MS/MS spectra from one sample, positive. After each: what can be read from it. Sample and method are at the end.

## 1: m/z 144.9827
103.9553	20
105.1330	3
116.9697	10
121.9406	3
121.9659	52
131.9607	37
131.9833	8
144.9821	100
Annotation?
Likely inorganic or metal-containing ion. Confidence 0.80. RT = 9.2 min

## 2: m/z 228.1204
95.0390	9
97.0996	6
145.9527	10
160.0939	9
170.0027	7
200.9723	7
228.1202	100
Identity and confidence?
Ion formula probably C9H19NNaO4+. Another ion of the same compound would help confirm this. RT = 9.2 min

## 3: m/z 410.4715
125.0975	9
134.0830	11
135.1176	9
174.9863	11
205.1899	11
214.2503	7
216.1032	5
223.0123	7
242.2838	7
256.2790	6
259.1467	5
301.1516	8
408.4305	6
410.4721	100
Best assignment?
Fragments with one fitting formula: 135.1176 C10H15+, 125.0975 C8H13O+. RT = 9.3 min

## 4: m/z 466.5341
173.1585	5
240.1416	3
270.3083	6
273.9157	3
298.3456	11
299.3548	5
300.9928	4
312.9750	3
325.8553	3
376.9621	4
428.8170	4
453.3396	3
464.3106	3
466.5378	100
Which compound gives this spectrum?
Ion formula probably C32H68N+. RT = 9.3 min

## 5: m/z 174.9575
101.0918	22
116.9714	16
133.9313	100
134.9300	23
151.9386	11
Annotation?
Likely inorganic or metal-containing ion. This scan alone may not settle the call. Confidence 0.78. RT = 9.5 min

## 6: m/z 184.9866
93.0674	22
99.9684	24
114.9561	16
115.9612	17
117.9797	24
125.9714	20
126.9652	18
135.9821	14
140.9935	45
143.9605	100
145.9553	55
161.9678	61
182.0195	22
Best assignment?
Likely inorganic or metal-containing ion. Confidence 0.80. RT = 9.5 min

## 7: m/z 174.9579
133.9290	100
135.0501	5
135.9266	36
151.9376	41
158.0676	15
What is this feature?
Likely inorganic or metal-containing ion. Confidence 0.80. RT = 9.5 min

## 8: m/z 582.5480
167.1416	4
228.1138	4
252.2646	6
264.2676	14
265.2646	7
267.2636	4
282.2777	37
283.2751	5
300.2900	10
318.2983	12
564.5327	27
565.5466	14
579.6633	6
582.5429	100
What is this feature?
A weak lead: Cer 36:1;O3, C36H71NO4, [M+H]+. Confidence 0.57. RT = 9.6 min.
Fragment ions: 582.5429 C36H72NO4+ (precursor); 564.5327 C36H70NO3+; 318.2983 C18H40NO3+; 300.2900 C18H38NO2+; 282.2777 C18H36NO+; 264.2676 C18H34N+; 167.1416 C11H19O+

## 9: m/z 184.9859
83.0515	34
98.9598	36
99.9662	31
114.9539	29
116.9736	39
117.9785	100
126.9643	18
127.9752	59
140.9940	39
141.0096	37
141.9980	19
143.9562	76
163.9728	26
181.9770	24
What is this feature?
Likely inorganic or metal-containing ion. Confidence 0.80. RT = 9.6 min

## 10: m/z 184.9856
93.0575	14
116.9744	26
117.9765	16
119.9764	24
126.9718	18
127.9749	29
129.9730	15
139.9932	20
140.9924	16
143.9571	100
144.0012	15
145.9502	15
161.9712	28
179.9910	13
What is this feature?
Likely inorganic or metal-containing ion. This scan alone may not settle the call. Confidence 0.78. RT = 9.7 min

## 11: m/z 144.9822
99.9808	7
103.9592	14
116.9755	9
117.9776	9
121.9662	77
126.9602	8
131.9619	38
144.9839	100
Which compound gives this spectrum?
Likely inorganic or metal-containing ion. Confidence 0.80. RT = 9.7 min

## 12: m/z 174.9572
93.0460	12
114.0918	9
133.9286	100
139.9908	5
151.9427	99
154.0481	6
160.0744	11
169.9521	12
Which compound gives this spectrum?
Likely inorganic or metal-containing ion. Confidence 0.80. RT = 9.7 min

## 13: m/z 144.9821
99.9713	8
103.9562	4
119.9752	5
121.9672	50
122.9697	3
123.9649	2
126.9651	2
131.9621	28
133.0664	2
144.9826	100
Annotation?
Likely inorganic or metal-containing ion. Confidence 0.80. RT = 9.7 min

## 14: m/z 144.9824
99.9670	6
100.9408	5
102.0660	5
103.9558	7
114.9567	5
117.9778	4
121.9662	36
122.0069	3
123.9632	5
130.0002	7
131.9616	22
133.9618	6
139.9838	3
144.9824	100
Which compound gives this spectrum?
Probably not a sample metabolite as such: iron adduct ion, FeC3H7NO2+. Confidence 0.95. RT = 9.7 min

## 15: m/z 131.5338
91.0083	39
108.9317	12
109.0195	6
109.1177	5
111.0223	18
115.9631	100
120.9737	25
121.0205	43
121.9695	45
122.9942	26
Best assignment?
Likely inorganic or metal-containing ion. This scan alone may not settle the call. Confidence 0.69. RT = 9.7 min

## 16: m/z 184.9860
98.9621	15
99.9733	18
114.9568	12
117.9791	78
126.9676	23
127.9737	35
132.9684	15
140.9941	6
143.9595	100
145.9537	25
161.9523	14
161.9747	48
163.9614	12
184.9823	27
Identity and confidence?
Likely inorganic or metal-containing ion. Confidence 0.80. RT = 9.7 min

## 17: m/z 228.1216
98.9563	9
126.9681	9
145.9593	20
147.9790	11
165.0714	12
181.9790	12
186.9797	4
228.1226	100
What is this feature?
Composition C9H19NNaO4+; not identified further. Another ion of the same compound would help confirm this. RT = 9.7 min

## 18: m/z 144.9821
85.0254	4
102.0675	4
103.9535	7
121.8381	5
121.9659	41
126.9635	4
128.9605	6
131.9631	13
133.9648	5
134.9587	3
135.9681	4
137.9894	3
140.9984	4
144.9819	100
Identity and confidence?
Probably not a sample metabolite as such: chromium adduct ion, CrC2H7NO3+. Confidence 0.86. RT = 9.8 min

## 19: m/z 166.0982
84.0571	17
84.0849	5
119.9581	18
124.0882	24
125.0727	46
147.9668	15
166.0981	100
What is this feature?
Composition C8H12N3O+; not identified further. This scan alone may not settle the call. Confidence 0.96. RT = 9.8 min.
Fragment ions: 166.0981 C8H12N3O+ (precursor); 125.0727 C6H9N2O+

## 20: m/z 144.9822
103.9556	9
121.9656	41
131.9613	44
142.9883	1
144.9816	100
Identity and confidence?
Likely inorganic or metal-containing ion. Confidence 0.80. RT = 9.9 min

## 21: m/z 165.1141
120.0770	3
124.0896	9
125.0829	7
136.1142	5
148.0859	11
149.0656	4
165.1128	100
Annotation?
Ion formula probably C8H13N4+. This scan alone may not settle the call. RT = 9.9 min

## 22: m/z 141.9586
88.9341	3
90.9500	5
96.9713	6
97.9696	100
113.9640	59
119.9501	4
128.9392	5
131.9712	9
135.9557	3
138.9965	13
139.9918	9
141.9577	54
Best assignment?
Likely inorganic or metal-containing ion. Confidence 0.80. RT = 10.0 min

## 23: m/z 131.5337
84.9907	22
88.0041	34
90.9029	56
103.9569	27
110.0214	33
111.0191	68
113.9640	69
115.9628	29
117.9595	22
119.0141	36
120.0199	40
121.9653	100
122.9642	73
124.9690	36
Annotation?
Likely inorganic or metal-containing ion. This scan alone may not settle the call. Confidence 0.64. RT = 10.0 min

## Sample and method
Organism or sample type: Homo sapiens
Mass spectrometer: maXis
Preparation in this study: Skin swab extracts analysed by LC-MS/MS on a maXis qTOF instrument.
Sample: material: skin swab extract
Title: skin swabs
